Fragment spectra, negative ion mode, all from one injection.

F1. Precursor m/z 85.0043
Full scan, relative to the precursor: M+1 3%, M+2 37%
small [0-5%]: 61.8857; 76.0659
medium [5-25%]: 57.9931 [CNO2- (HCN lost)]
large [25-100%]: 85.0040 [C2HN2O2- (precursor)]
Best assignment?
Ion C2HN2O2-, likely [M-H]- of C2H2N2O2; structure open. Retention 6.2 min. CE 35.
Candidates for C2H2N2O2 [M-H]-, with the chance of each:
- 1-cyano-N-hydroxyformamide, N#CC(=O)NO (0.24)
- something else (0.76)

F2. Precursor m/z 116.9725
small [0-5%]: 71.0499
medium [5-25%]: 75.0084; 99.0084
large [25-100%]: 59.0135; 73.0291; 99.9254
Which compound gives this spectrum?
Not annotated. The spectrum may be mixed. Retention 6.2 min. CE 35.

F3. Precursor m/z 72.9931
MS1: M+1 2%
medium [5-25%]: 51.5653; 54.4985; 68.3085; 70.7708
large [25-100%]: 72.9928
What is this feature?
The ion is C2HO3-. This scan alone may not settle the call. Retention 6.2 min. CE 35.

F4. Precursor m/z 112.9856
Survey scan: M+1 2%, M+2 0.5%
small [0-5%]: 112.9852 [C2F3O2- (precursor)]
large [25-100%]: 68.9954 [CF3- (CO2 lost)]
What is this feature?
Likely Trifluoroacetic acid, O=C(O)C(F)(F)F (C2HF3O2, [M-H]-). Likely class: Carboxylic acids and derivatives. This scan alone may not settle the call. Retention 6.2 min. CE 35.
Candidates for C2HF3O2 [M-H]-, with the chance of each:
- Trifluoroacetic acid, O=C(O)C(F)(F)F (0.77)
- something else (0.23)

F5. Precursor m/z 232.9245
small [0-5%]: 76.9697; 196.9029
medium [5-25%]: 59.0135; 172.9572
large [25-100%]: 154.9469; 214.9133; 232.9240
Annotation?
Reads as inorganic or metal-containing ion. Retention 6.2 min. CE 35.

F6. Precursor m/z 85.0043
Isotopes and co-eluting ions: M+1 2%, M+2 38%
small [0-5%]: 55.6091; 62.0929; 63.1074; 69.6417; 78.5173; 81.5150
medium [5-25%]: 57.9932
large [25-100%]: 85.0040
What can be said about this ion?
The ion is C2HN2O2-. This scan alone may not settle the call. Retention 6.2 min. CE 35.

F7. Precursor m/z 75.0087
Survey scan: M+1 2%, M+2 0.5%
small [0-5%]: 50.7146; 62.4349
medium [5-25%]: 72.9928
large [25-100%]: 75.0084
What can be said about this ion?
The ion is C2H3O3-. This scan alone may not settle the call. Retention 6.2 min. CE 35.

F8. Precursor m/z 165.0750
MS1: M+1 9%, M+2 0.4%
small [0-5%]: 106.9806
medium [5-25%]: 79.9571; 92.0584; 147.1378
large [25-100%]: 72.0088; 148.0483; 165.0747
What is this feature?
The ion is C9H10NO2-. What was isolated is the M+1 isotope of that ion. Retention 6.2 min. CE 35.

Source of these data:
Organism or sample type: Homo sapiens
Instrument: Thermo Orbitrap Fusion Lumos Tribrid
This injection: clinical group: leukemia; material: pre-infusion CD19 CAR-T cells; method: HILIC negative mode; sample source: CAR-T cells; outcome: Long term responders
Study: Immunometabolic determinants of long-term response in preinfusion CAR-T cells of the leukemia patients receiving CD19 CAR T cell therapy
